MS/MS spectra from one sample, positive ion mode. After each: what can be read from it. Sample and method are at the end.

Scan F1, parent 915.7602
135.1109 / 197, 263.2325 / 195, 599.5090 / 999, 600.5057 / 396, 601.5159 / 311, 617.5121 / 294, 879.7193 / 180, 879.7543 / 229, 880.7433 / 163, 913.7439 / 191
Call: Tentative composition C57H103O8+. Another ion of the same compound would help confirm this. Observed at 12.2 min.

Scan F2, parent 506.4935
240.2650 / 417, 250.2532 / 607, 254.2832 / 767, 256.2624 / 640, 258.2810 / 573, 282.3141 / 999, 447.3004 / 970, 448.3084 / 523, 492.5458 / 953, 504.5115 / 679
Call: Tentatively the lipid Cer 33:1;O2 (C33H65NO3, [M+H-H2O]+). Much of the strong signal is not assigned to this ion. Observed at 12.4 min.

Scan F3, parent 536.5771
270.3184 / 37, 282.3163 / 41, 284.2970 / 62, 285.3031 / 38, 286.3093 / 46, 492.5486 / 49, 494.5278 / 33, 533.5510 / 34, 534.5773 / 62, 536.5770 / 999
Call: Tentative composition C36H74NO+. A better scan would help confirm this. Observed at 12.4 min.

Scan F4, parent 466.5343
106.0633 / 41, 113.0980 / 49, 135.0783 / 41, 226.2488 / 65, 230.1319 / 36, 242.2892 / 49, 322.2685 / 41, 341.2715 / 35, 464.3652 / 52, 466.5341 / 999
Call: Tentative composition C32H68N+. Observed at 12.5 min.

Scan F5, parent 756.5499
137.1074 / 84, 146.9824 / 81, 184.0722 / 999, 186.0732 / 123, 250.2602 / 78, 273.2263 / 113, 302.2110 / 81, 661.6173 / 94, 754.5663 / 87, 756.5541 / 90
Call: Tentatively the lipid PC 34:3 (C42H78NO8P, [M+H]+). Confidence 0.57. Observed at 12.9 min.
Peak formulas, by exact mass: m/z 302.2110 C19H28NO2+ | m/z 756.5541 C42H79NO8P+ (precursor)

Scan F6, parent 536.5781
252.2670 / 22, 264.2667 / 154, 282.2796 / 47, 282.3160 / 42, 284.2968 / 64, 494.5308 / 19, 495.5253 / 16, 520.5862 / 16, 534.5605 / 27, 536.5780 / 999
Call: Tentative composition C36H74NO+. Confidence 0.54. Observed at 12.9 min.
Chance of each structure for C36H73NO [M+H]+: 10% N-octadecyloctadecanamide, CCCCCCCCCCCCCCCCCCNC(=O)CCCCCCCCCCCCCCCCC | 90% something else
Peak formulas, by exact mass: m/z 252.2670 C17H34N+ | m/z 264.2667 C18H34N+ | m/z 282.2796 C18H36NO+ | m/z 282.3160 C19H40N+ | m/z 494.5308 C33H68NO+ (C3H6 lost) | m/z 536.5780 C36H74NO+ (precursor)

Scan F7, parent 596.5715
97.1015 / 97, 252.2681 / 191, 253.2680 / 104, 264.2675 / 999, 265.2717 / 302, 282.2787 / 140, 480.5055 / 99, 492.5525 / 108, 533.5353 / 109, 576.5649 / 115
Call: Neutral losses: HF to 576.5649. Low-mass fragments fit 97.1015 C7H13+. Formula: undetermined. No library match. Observed at 13.1 min.

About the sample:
Study organism: Pseudomonas aeruginosa group
MS platform: maXis
This injection: material: sputum culture in artificial CF medium; health: cystic fibrosis; setting: pH 5
Data set: WinCF pH Experiments
